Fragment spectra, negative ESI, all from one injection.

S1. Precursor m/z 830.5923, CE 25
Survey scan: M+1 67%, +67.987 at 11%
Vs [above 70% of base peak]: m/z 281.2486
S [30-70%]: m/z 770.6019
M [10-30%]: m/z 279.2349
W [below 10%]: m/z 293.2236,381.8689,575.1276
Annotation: Ion formula probably C45H85NO10P-. A better scan would help confirm this. (p = 0.73). It comes off at 10.8 min.
Peaks: 281.2486 C18H33O2-

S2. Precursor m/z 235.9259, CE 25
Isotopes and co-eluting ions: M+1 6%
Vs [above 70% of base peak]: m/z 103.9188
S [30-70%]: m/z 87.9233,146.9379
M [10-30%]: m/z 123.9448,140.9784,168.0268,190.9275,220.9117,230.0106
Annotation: Reads as inorganic or metal-containing ion. (p = 0.80). It comes off at 10.8 min.

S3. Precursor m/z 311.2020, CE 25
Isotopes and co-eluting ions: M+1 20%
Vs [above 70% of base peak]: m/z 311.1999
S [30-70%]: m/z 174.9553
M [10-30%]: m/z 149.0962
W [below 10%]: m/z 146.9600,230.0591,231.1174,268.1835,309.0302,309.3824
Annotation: Ion formula probably C21H27O2-. It comes off at 10.8 min.

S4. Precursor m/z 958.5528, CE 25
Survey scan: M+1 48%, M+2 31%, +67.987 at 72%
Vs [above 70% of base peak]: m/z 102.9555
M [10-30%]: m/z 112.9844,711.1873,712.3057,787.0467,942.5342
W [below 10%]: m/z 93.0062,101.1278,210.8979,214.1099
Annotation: Ion formula probably C52H80NO15-. Much of the strong signal is not assigned to this ion. It comes off at 10.8 min.

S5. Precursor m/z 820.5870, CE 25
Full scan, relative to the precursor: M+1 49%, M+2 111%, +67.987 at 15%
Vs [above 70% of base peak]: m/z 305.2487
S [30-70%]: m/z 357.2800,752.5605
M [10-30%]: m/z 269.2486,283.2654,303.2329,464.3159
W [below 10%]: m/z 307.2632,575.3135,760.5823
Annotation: Probably PE 42:5, C47H84NO8P, as [M-H]-. (p = 0.84). It comes off at 10.9 min.
Peaks: 269.2486 C17H33O2-; 303.2329 C20H31O2-; 305.2487 C20H33O2-; 307.2632 C20H35O2-; 357.2800 C24H37O2-; 752.5605 C43H79NO7P- loss of C4H4O

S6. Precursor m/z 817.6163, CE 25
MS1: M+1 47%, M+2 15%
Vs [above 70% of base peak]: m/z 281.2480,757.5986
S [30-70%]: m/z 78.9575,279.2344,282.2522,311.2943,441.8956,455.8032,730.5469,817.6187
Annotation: Ion formula probably C45H87NO9P-. The selected precursor is its M+1 isotope peak. It comes off at 10.9 min.

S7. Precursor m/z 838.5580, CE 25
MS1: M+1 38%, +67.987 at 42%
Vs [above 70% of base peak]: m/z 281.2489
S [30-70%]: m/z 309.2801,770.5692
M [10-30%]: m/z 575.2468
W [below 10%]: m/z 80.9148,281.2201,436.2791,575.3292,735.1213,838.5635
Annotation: Probably PE 38:2, C43H82NO8P, as [M-H+HCOONa]-. This ion alone may not settle the call. (p = 0.81). It comes off at 10.9 min.
Peaks: 281.2489 C18H33O2-; 309.2801 C20H37O2-; 838.5635 C44H82NNaO10P- precursor

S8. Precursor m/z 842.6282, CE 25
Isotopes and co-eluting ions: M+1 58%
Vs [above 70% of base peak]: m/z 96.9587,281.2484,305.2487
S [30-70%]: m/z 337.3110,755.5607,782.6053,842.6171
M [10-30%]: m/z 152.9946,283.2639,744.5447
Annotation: A weak lead: PC O-38:3, C46H88NO7P, [M+HCOO]-. (p = 0.58). It comes off at 11.0 min.
Peaks: 281.2484 C18H33O2-; 283.2639 C18H35O2-; 305.2487 C20H33O2-; 337.3110 C22H41O2-; 744.5447 C45H77O6P-•; 755.5607 C43H80O8P- loss of C4H9NO; 782.6053 C45H85NO7P- loss of C2H4O2

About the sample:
Organism: Homo sapiens
Acquired on: Thermo Q Exactive Orbitrap
Study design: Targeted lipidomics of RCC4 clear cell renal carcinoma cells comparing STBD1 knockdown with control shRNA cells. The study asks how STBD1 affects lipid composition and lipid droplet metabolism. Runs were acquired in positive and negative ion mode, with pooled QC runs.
Sample metadata: genotype: STBD1 knockdown (shSTBD1); medium: DMEM with 10% fetal bovine serum; method: negative ion mode; extract: methanol-chloroform lipid extraction; material: renal cancer cells; strain: RCC4
Data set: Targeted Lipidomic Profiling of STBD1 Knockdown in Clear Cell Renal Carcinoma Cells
